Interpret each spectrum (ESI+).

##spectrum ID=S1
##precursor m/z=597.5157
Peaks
95.0846	3
97.1002	4
107.0843	3
109.1000	4
111.1156	4
123.1156	6 C9H15+
125.1314	3
133.1001	3
137.1309	2
141.1265	28 C9H17O+
142.1301	3
147.1166	2
151.1117	3
161.1327	3
163.1481	3
165.1268	3
169.1586	2
175.1478	3
179.1423	4
179.1790	3
181.1578	3
189.1633	2
193.1583	3
207.1743	2
235.2420	5 C17H31+
245.2262	16 C18H29+
246.2285	3
253.2525	23 C17H33O+
254.2559	5
263.2368	18 C18H31O+
264.2404	4
281.2473	24 C18H33O2+
282.2512	5
299.2580	100 C18H35O3+
300.2615	20
301.2646	2
$$$$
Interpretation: Best ion formula, uncertain: C36H69O6+. A better scan would help confirm this. tR 9.1 min.

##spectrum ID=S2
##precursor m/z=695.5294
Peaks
103.0519	1
119.0808	1
190.8990	2
201.1605	1
239.0589	1
264.2716	1
308.8625	1
321.2397	40
322.2467	5
323.2494	2
397.2795	2
559.5098	1
573.4785	2 C35H66NaO4+
583.4738	1
693.4389	1
695.5191	100 C42H72NaO6+ (precursor)
$$$$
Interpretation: Best ion formula, uncertain: C42H72NaO6+. Another ion of the same compound would help confirm this. tR 15.3 min.

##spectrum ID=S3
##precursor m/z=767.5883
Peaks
149.1330	2
153.0971	2
161.1327	6 C12H17+
175.1457	6
184.0723	17
193.1250	2
195.1402	3
201.1625	2
221.1533	6 C14H21O2+
225.1650	2
229.1559	2
229.1936	4
235.1687	3
243.2083	3
247.1715	3
249.1899	3
261.1795	3
275.2005	3
321.2563	3
339.2708	8 C24H35O+
355.2621	3
357.2025	3
357.2787	100 C24H37O2+
358.2808	29
359.2883	3
375.2825	2
$$$$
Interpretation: Best ion formula, uncertain: C48H79O7+. A better scan would help confirm this. tR 12.7 min.
Candidates for C48H78O7 [M+H]+, with the chance of each: 7% CC(CCC(=O)OC1CCC2(C)C(C1)CC(O)C1C2CCC2(C)C(C(C)CCC(=O)O)CCC12)C1CCC2C3C(O)CC4CC(O)CCC4(C)C3CCC12C; 5% CC(CCC(=O)OC1CCC2(C)C(CCC3C2CC(O)C2(C)C(C(C)CCC(=O)O)CCC32)C1)C1CCC2C3CCC4CC(O)CCC4(C)C3CC(O)C12C; 88% other

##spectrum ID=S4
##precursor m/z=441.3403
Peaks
93.0709	10 C7H9+
95.0845	12 C7H11+
107.0844	17 C8H11+
109.1007	17 C8H13+
119.0877	9
121.1000	18 C9H13+
133.1006	21 C10H13+
135.1166	10 C10H15+
145.0995	8 C11H13+
147.1166	16 C11H15+
149.0951	11 C10H13O+
149.1329	23 C11H17+
151.0705	17
161.1322	10 C12H17+
163.1488	14 C12H19+
165.0919	22 C10H13O2+
173.1336	17 C13H17+
175.1491	17 C13H19+
177.1607	12
179.0699	15 C10H11O3+
187.1442	20
188.1526	10
189.1636	100 C14H21+
190.1666	8
191.1035	22
191.1791	40 C14H23+
201.1636	36 C15H21+
203.1803	98 C15H23+
204.1843	26
205.1205	18 C13H17O2+
205.1956	10 C15H25+
206.2009	7
215.1756	12
217.1914	9
255.2091	12 C19H27+
311.1896	11
$$$$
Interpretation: Best ion formula, uncertain: C29H45O3+. A better scan would help confirm this. tR 10.3 min.

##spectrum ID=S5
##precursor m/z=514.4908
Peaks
91.0526	6 C7H7+
95.0838	10 C7H11+
111.0771	5
128.0995	5
198.2205	10 C13H28N+
212.2344	14
224.2379	100 C15H30N+
225.2366	15
240.2681	7 C16H34N+
241.2667	6
242.2489	73 C15H32NO+
243.2484	21
244.2235	5
252.2730	12
256.2637	14 C16H34NO+
270.2777	14 C17H36NO+
272.2573	23 C16H34NO2+
283.2622	7 C18H35O2+
288.2919	7 C17H38NO2+
478.3968	6
478.4617	11 C31H60NO2+
496.4010	6
496.4694	70 C31H62NO3+
497.4726	19
$$$$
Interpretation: A weak lead: Cer 31:0;O3, C31H63NO4, [M+H]+. tR 14.9 min.

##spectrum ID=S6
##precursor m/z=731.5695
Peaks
134.9797	4
161.1381	7
175.1510	5
180.0264	3
181.1219	8 C11H17O2+
184.0716	26
189.1612	3
195.1400	7 C12H19O2+
203.1746	5
207.1455	3
215.1748	5
216.1844	4
221.1548	5 C14H21O2+
222.1591	5
229.1973	5 C17H25+
235.1728	5
243.2067	8
247.1640	6
255.2172	7
261.1857	10 C17H25O2+
275.2123	3
288.1499	4
309.2559	4
321.2594	8 C24H33+
337.2509	5 C24H33O+
339.2649	6 C24H35O+
355.2208	4
355.2717	5
356.2594	4
357.2789	100 C24H37O2+
358.2428	5
358.2775	33
359.2760	4
374.8894	5
621.4977	5 C45H65O+
729.4606	5
$$$$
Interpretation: Best ion formula, uncertain: C48H75O5+. A better scan would help confirm this. tR 12.3 min.
Candidates for C48H74O5 [M+H]+, with the chance of each: 31% CCC=CCC=CCC=CCC=CCC=CCC=CCCCCC(=O)OC1CCC2(C)C(CCC3C2CC(O)C2(C)C(C(C)CCC(=O)O)CCC32)C1; 69% other

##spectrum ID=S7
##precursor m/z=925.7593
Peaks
165.0906	100 C10H13O2+
166.0937	12
205.1229	3
293.2853	2
427.3580	4 C29H47O2+
445.3677	17 C29H49O3+
446.3714	4
$$$$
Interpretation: Best ion formula, uncertain: C58H101O8+. tR 9.2 min.
Candidates for C29H50O4 [2M+H]+, with the chance of each: 24% Cc1c(C)c2c(c(C)c1O)CCC(C)(CCCC(C)CCCC(C)(O)CCCC(C)(C)O)O2; 10% CC1=C(C)C(=O)C(CCC(C)(O)CCCC(C)CCCC(C)CCCC(C)CO)=C(C)C1=O; 5% CC1=C(C)C(=O)C(CCC(C)(O)CCCC(C)CCCC(C)CCCC(C)(C)O)=C(C)C1=O; 4% Cc1c(C)c2c(c(C)c1O)CCC(C)(CCCC(C)CC(O)CC(C)CCCC(C)(C)O)O2; 57% other

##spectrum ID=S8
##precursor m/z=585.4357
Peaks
105.0685	14 C8H9+
119.0838	19 C9H11+
121.0983	29
131.0844	15 C10H11+
133.1020	17 C10H13+
135.0809	13 C9H11O+
145.1006	46 C11H13+
147.1149	14 C11H15+
157.0992	28 C12H13+
159.1152	29 C12H15+
165.0926	15 C10H13O2+
169.1009	17 C13H13+
171.1175	26 C13H15+
173.1305	29 C13H17+
174.1352	14
175.1451	21
183.1145	24
185.1323	25 C14H17+
187.1401	13
197.1324	37 C15H17+
203.1487	25
211.1481	19 C16H19+
221.1505	47
223.1453	16 C17H19+
265.2046	14
267.2098	17 C20H27+
299.1384	100
299.1978	13 C20H27O2+
300.1433	22
301.1547	13
352.2389	22
364.2444	13
491.3676	17 C37H47+
504.3584	18
505.3584	14
558.0170	25
$$$$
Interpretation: Best ion formula, uncertain: C40H57O3+. tR 13.0 min.
Candidates for C40H56O3 [M+H]+, with the chance of each: 27% capsanthin, CC(C=CC=C(C)C=CC(=O)C1(C)CC(O)CC1(C)C)=CC=CC=C(C)C=CC=C(C)C=CC1=C(C)CC(O)CC1(C)C; 7% Antheraxanthin, CC(C=CC=C(C)C=CC1=C(C)CC(O)CC1(C)C)=CC=CC=C(C)C=CC=C(C)C=CC12OC1(C)CC(O)CC2(C)C; 3% Lutein 5,6-epoxide, CC(C=CC=C(C)C=CC1C(C)=CC(O)CC1(C)C)=CC=CC=C(C)C=CC=C(C)C=CC12OC1(C)CC(O)CC2(C)C; 63% other

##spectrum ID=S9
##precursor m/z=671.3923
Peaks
286.0269	17
287.0312	2
288.0294	5
308.2941	100 C20H38NO+
309.2978	18
318.0519	14
319.0620	2
320.0493	6
346.0854	9
364.0946	10
365.1004	2
366.0897	3
$$$$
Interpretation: Best ion formula, uncertain: C38H56ClN2O6+. tR 13.8 min.
Candidates for C38H55ClN2O6 [M+H]+, with the chance of each: 21% CCCCCCCCC=CCCCCCCCC(=O)NCCOCc1nc(C)c(C(=O)OC)c(-c2ccccc2Cl)c1C(=O)OCC (in silico); 79% other

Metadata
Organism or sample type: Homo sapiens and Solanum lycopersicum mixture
Acquired on: maXis
This injection: extract: 70/30 methanol/water, SPE Oasis HLB; serum percent: 0; material: mixture of human serum (NIST SRM 1950), human fecal extracts and tomato seedling extract
Project: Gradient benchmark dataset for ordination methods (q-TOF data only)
